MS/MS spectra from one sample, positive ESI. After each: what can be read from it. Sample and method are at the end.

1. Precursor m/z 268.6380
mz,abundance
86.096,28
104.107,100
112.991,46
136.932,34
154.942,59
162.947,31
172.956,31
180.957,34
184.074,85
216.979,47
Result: No confident match or formula. Retention 6.5 min.

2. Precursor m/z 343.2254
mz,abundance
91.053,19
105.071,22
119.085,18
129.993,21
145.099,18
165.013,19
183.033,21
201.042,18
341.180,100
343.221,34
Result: Best ion formula, uncertain: C20H32NaO3+. This scan alone may not settle the call. Some main peaks are unassigned, so the spectrum may be mixed. Retention 6.7 min.

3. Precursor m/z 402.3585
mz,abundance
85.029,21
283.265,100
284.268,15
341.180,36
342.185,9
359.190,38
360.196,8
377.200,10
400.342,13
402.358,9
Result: Tentatively 2-hexadecanoyloxyethyl-bis(2-hydroxyethyl)-methylazanium, CCCCCCCCCCCCCCCC(=O)OCC[N+](C)(CCO)CCO or a related isomer (C23H48NO4, [M]+). This scan alone may not settle the call. Retention 6.8 min.
Peak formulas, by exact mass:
85.029 C4H5O2+
283.265 C18H35O2+
402.358 C23H48NO4+ (precursor)
Structure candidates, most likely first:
0.64 2-hexadecanoyloxyethyl-bis(2-hydroxyethyl)-methylazanium, CCCCCCCCCCCCCCCC(=O)OCC[N+](C)(CCO)CCO as [M]+
0.05 2-[2-[2-(methylamino)ethoxy]ethoxy]ethyl hexadecanoate, CCCCCCCCCCCCCCCC(=O)OCCOCCOCCNC as [M+H]+
0.31 something else

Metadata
Sample origin: Mus musculus
Acquired on: impact
Preparation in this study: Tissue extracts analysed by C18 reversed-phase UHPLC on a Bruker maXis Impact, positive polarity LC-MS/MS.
Run details: method: C18 RP-UHPLC positive maXis Impact; treatment: Trichomonas colonization; material: uterus
Keywords: SEED Grants, Mouse, Metabolomics, Vaginal Microbiome
MassIVE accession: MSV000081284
